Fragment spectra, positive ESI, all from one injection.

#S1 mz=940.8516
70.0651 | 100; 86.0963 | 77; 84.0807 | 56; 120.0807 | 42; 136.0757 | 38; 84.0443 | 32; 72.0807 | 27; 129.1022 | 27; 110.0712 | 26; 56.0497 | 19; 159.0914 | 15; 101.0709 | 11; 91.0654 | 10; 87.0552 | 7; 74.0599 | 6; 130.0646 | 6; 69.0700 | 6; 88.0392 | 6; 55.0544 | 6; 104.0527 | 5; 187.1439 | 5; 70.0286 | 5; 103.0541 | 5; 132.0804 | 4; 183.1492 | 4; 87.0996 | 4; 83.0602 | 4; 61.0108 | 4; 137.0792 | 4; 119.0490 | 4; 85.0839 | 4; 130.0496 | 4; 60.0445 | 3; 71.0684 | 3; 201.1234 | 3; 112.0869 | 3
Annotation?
Small ions: 159.0914 C10H11N2+, 136.0757 C8H10NO+, 130.0646 C9H8N+, 110.0712 C5H8N3+, 101.0709 C4H9N2O+, 88.0392 C3H6NO2+, 87.0552 C3H7N2O+, 86.0963 C5H12N+, 84.0807 C5H10N+, 84.0443 C4H6NO+, 74.0599 C3H8NO+, 72.0807 C4H10N+, 70.0651 C4H8N+, 69.0700 C5H9+, 56.0497 C3H6N+, 55.0544 C4H7+. No confident formula. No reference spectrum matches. tR 5.5 min.

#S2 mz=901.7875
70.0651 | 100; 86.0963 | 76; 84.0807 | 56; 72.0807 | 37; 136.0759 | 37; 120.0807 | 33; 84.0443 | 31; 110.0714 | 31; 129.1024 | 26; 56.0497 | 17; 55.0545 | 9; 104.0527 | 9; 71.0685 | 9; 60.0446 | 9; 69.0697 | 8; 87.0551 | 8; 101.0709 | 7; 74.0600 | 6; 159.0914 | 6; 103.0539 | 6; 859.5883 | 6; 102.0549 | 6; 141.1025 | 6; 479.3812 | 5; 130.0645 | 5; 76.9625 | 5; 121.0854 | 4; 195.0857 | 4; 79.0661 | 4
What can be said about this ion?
Small ions: 159.0914 C10H11N2+, 141.1025 C7H13N2O+, 136.0759 C8H10NO+, 110.0714 C5H8N3+, 103.0539 C8H7+, 102.0549 C4H8NO2+, 101.0709 C4H9N2O+, 87.0551 C3H7N2O+, 86.0963 C5H12N+, 84.0807 C5H10N+, 84.0443 C4H6NO+, 74.0600 C3H8NO+, 72.0807 C4H10N+, 70.0651 C4H8N+, 69.0697 C5H9+, 60.0446 C2H6NO+, 56.0497 C3H6N+, 55.0545 C4H7+. No confident formula. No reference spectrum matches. tR 5.6 min.

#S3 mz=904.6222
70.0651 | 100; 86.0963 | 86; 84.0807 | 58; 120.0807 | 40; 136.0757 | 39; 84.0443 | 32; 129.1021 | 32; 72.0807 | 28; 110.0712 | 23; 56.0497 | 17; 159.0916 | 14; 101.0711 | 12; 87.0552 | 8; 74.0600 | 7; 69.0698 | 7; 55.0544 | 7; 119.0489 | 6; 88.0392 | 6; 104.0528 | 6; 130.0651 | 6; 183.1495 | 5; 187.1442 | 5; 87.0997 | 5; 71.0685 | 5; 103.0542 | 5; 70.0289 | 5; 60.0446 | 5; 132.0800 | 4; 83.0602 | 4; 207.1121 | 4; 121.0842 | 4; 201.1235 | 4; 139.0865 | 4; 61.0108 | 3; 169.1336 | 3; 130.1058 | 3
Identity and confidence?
Small ions: 159.0916 C10H11N2+, 136.0757 C8H10NO+, 130.0651 C9H8N+, 110.0712 C5H8N3+, 101.0711 C4H9N2O+, 88.0392 C3H6NO2+, 87.0552 C3H7N2O+, 86.0963 C5H12N+, 84.0807 C5H10N+, 84.0443 C4H6NO+, 74.0600 C3H8NO+, 72.0807 C4H10N+, 70.0651 C4H8N+, 69.0698 C5H9+, 56.0497 C3H6N+, 55.0544 C4H7+. No confident formula. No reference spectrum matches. tR 6.0 min.

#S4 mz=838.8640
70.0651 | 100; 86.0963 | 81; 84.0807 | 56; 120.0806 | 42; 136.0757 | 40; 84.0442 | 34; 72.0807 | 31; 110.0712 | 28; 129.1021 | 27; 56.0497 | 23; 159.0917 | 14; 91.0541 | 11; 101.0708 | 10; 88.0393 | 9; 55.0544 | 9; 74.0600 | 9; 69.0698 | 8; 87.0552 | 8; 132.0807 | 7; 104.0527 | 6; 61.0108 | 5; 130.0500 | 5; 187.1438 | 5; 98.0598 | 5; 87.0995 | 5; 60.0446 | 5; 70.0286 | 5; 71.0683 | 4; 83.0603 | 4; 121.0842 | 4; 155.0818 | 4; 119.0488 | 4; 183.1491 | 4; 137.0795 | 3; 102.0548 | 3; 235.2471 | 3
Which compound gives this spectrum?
Small ions: 159.0917 C10H11N2+, 136.0757 C8H10NO+, 132.0807 C9H10N+, 130.0500 C5H8NO3+, 110.0712 C5H8N3+, 101.0708 C4H9N2O+, 91.0541 C7H7+, 88.0393 C3H6NO2+, 87.0552 C3H7N2O+, 86.0963 C5H12N+, 84.0807 C5H10N+, 84.0442 C4H6NO+, 74.0600 C3H8NO+, 72.0807 C4H10N+, 70.0651 C4H8N+, 69.0698 C5H9+, 56.0497 C3H6N+, 55.0544 C4H7+. No confident formula. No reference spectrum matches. tR 5.5 min.

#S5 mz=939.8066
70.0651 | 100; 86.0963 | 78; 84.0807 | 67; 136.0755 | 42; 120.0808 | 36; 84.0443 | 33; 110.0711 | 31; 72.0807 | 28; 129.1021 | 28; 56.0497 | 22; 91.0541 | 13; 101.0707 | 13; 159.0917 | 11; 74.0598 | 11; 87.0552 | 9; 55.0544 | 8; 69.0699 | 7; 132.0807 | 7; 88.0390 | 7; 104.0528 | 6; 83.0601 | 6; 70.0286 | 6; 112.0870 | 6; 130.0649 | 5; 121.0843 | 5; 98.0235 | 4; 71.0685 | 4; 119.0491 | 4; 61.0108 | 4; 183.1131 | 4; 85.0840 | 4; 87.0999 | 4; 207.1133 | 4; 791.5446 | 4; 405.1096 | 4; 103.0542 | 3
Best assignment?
Small ions: 159.0917 C10H11N2+, 136.0755 C8H10NO+, 132.0807 C9H10N+, 112.0870 C5H10N3+, 110.0711 C5H8N3+, 101.0707 C4H9N2O+, 91.0541 C7H7+, 88.0390 C3H6NO2+, 87.0552 C3H7N2O+, 86.0963 C5H12N+, 84.0807 C5H10N+, 84.0443 C4H6NO+, 83.0601 C4H7N2+, 74.0598 C3H8NO+, 72.0807 C4H10N+, 70.0651 C4H8N+, 70.0286 C3H4NO+, 69.0699 C5H9+, 56.0497 C3H6N+, 55.0544 C4H7+. No confident formula. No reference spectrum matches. tR 5.9 min.

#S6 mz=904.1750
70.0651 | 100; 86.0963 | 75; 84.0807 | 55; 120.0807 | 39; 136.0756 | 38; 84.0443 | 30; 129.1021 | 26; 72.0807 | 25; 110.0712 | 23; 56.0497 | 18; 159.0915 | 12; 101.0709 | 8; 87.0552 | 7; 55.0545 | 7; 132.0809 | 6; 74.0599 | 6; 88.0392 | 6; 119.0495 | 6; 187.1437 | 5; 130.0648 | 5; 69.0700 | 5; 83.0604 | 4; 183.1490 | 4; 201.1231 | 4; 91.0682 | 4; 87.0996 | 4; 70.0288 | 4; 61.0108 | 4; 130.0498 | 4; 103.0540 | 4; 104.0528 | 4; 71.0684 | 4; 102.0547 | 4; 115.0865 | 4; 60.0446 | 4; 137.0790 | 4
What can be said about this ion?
Small ions: 159.0915 C10H11N2+, 136.0756 C8H10NO+, 132.0809 C9H10N+, 110.0712 C5H8N3+, 101.0709 C4H9N2O+, 88.0392 C3H6NO2+, 87.0552 C3H7N2O+, 86.0963 C5H12N+, 84.0807 C5H10N+, 84.0443 C4H6NO+, 74.0599 C3H8NO+, 72.0807 C4H10N+, 70.0651 C4H8N+, 56.0497 C3H6N+, 55.0545 C4H7+. No confident formula. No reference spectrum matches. tR 5.6 min.

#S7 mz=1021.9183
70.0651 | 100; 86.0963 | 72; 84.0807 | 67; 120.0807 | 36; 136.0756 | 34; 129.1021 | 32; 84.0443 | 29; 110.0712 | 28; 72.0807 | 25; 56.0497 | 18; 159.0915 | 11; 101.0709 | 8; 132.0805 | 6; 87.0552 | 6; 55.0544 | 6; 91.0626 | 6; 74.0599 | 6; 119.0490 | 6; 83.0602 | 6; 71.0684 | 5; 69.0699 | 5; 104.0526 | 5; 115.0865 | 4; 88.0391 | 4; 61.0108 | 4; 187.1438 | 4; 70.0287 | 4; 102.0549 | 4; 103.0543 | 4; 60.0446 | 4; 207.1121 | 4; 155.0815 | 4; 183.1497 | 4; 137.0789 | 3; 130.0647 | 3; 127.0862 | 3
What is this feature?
Small ions: 159.0915 C10H11N2+, 136.0756 C8H10NO+, 132.0805 C9H10N+, 110.0712 C5H8N3+, 101.0709 C4H9N2O+, 87.0552 C3H7N2O+, 86.0963 C5H12N+, 84.0807 C5H10N+, 84.0443 C4H6NO+, 83.0602 C4H7N2+, 74.0599 C3H8NO+, 72.0807 C4H10N+, 70.0651 C4H8N+, 56.0497 C3H6N+, 55.0544 C4H7+. No confident formula. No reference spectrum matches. tR 5.5 min.

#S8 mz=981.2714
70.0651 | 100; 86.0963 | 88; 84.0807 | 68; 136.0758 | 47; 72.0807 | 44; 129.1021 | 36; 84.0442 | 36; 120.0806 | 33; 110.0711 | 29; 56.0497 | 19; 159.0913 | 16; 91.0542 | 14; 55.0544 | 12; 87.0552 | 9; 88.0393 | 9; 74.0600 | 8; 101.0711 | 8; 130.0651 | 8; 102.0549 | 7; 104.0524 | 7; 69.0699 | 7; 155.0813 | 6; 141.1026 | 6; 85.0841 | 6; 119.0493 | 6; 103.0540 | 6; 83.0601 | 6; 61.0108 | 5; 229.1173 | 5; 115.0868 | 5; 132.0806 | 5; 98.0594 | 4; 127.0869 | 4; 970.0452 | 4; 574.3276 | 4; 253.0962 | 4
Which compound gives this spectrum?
Small ions: 159.0913 C10H11N2+, 155.0813 C7H11N2O2+, 141.1026 C7H13N2O+, 136.0758 C8H10NO+, 130.0651 C9H8N+, 115.0868 C5H11N2O+, 110.0711 C5H8N3+, 103.0540 C8H7+, 102.0549 C4H8NO2+, 101.0711 C4H9N2O+, 91.0542 C7H7+, 88.0393 C3H6NO2+, 87.0552 C3H7N2O+, 86.0963 C5H12N+, 84.0807 C5H10N+, 84.0442 C4H6NO+, 83.0601 C4H7N2+, 74.0600 C3H8NO+, 72.0807 C4H10N+, 70.0651 C4H8N+, 69.0699 C5H9+, 56.0497 C3H6N+, 55.0544 C4H7+. No confident formula. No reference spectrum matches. tR 5.6 min.

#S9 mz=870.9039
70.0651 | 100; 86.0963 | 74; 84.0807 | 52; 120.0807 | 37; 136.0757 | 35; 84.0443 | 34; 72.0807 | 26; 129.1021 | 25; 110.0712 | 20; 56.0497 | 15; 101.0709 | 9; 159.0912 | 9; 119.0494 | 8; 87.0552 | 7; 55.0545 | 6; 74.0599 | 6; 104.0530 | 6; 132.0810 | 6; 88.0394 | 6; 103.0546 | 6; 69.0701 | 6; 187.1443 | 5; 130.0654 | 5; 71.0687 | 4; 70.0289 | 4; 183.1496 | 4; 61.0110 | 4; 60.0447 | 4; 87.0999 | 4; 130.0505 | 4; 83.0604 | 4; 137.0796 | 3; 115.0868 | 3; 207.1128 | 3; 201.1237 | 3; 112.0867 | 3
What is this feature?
Small ions: 159.0912 C10H11N2+, 136.0757 C8H10NO+, 132.0810 C9H10N+, 110.0712 C5H8N3+, 103.0546 C8H7+, 101.0709 C4H9N2O+, 88.0394 C3H6NO2+, 87.0552 C3H7N2O+, 86.0963 C5H12N+, 84.0807 C5H10N+, 84.0443 C4H6NO+, 74.0599 C3H8NO+, 72.0807 C4H10N+, 70.0651 C4H8N+, 69.0701 C5H9+, 56.0497 C3H6N+, 55.0545 C4H7+. No confident formula. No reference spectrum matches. tR 5.9 min.

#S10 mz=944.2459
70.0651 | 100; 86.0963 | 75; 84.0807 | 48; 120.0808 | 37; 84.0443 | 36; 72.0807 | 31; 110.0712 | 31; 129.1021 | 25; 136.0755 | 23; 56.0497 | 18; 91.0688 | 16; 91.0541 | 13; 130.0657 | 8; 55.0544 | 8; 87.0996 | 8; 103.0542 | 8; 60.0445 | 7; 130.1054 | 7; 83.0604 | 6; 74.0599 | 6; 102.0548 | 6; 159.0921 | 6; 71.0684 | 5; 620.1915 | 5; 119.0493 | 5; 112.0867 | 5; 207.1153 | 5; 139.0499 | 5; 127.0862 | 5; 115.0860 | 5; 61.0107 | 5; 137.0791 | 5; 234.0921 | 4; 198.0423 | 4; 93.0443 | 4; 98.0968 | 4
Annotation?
Small ions: 159.0921 C10H11N2+, 139.0499 C6H7N2O2+, 136.0755 C8H10NO+, 127.0862 C6H11N2O+, 112.0867 C5H10N3+, 110.0712 C5H8N3+, 103.0542 C8H7+, 102.0548 C4H8NO2+, 91.0541 C7H7+, 86.0963 C5H12N+, 84.0807 C5H10N+, 84.0443 C4H6NO+, 83.0604 C4H7N2+, 74.0599 C3H8NO+, 72.0807 C4H10N+, 70.0651 C4H8N+, 60.0445 C2H6NO+, 56.0497 C3H6N+, 55.0544 C4H7+. No confident formula. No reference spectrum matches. tR 5.6 min.

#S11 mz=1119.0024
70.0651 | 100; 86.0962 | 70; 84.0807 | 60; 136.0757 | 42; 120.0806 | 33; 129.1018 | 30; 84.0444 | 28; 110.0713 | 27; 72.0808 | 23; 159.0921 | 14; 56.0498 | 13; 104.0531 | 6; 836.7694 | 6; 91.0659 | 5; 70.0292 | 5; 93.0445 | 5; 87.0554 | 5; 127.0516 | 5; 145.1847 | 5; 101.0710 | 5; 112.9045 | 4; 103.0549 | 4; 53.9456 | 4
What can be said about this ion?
Small ions: 159.0921 C10H11N2+, 136.0757 C8H10NO+, 110.0713 C5H8N3+, 86.0962 C5H12N+, 84.0807 C5H10N+, 84.0444 C4H6NO+, 72.0808 C4H10N+, 70.0651 C4H8N+, 70.0292 C3H4NO+, 56.0498 C3H6N+. No confident formula. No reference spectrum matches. tR 5.9 min.

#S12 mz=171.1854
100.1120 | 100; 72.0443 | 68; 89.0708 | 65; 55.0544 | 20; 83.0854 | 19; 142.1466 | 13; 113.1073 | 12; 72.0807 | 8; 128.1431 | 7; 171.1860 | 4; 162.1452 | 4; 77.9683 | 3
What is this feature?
Ion C10H23N2+, likely [M+H]+ of C10H22N2; structure open. tR 6.0 min.
Peak assignments: 55.0544 = C4H7+ (C6H16N2 lost) | 72.0807 = C4H10N+ (C6H13N lost) | 83.0854 = C6H11+ (C4H12N2 lost) | 100.1120 = C6H14N+ (C4H9N lost) | 113.1073 = C6H13N2+ (C4H10 lost) | 128.1431 = C8H18N+ (C2H5N lost) | 171.1860 = C10H23N2+ (precursor)

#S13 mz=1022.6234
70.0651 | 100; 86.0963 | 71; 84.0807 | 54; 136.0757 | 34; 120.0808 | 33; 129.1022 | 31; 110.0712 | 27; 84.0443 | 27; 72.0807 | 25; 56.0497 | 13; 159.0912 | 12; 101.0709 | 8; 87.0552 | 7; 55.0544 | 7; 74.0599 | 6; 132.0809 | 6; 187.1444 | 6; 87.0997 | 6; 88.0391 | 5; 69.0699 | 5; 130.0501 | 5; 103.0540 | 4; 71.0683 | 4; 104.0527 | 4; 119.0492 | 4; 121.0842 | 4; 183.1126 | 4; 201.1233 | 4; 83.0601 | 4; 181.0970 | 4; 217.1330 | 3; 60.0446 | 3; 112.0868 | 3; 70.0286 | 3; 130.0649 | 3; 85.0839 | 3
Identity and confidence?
Small ions: 159.0912 C10H11N2+, 136.0757 C8H10NO+, 132.0809 C9H10N+, 110.0712 C5H8N3+, 101.0709 C4H9N2O+, 88.0391 C3H6NO2+, 87.0552 C3H7N2O+, 86.0963 C5H12N+, 84.0807 C5H10N+, 84.0443 C4H6NO+, 74.0599 C3H8NO+, 72.0807 C4H10N+, 70.0651 C4H8N+, 69.0699 C5H9+, 56.0497 C3H6N+, 55.0544 C4H7+. No confident formula. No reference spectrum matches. tR 5.6 min.

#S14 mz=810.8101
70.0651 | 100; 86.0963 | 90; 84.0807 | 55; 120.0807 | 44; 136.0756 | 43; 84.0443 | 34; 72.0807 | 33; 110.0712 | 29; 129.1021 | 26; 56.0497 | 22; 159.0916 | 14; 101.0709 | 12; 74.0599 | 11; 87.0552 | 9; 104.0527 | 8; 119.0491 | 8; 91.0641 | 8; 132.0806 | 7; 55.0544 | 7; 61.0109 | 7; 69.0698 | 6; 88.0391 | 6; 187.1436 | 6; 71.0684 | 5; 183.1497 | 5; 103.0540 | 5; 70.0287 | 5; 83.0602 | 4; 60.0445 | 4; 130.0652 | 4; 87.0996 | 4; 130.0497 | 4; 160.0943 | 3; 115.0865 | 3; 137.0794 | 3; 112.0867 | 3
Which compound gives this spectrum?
Small ions: 159.0916 C10H11N2+, 136.0756 C8H10NO+, 132.0806 C9H10N+, 110.0712 C5H8N3+, 101.0709 C4H9N2O+, 88.0391 C3H6NO2+, 87.0552 C3H7N2O+, 86.0963 C5H12N+, 84.0807 C5H10N+, 84.0443 C4H6NO+, 74.0599 C3H8NO+, 72.0807 C4H10N+, 70.0651 C4H8N+, 69.0698 C5H9+, 56.0497 C3H6N+, 55.0544 C4H7+. No confident formula. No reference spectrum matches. tR 5.5 min.

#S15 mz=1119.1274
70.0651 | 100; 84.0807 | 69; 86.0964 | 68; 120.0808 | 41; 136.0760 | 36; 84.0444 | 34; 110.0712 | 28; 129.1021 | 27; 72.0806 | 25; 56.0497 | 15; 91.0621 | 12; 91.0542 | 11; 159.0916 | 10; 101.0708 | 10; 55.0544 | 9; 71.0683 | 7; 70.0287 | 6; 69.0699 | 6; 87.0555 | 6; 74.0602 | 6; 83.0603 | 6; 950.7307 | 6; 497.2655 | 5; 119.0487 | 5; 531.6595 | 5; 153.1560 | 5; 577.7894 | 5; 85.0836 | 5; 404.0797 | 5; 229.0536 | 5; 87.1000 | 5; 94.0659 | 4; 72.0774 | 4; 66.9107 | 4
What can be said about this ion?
Small ions: 159.0916 C10H11N2+, 136.0760 C8H10NO+, 110.0712 C5H8N3+, 101.0708 C4H9N2O+, 91.0542 C7H7+, 87.0555 C3H7N2O+, 86.0964 C5H12N+, 84.0807 C5H10N+, 84.0444 C4H6NO+, 83.0603 C4H7N2+, 74.0602 C3H8NO+, 72.0806 C4H10N+, 70.0651 C4H8N+, 70.0287 C3H4NO+, 69.0699 C5H9+, 56.0497 C3H6N+, 55.0544 C4H7+. No confident formula. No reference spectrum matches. tR 5.6 min.

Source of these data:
Sample origin: Mus musculus
Mass spectrometer: Q Exactive
Sample: extract: 70% methanol; material: liver; genotype: wild type
Project: BAAT knockout mouse metabolome
MassIVE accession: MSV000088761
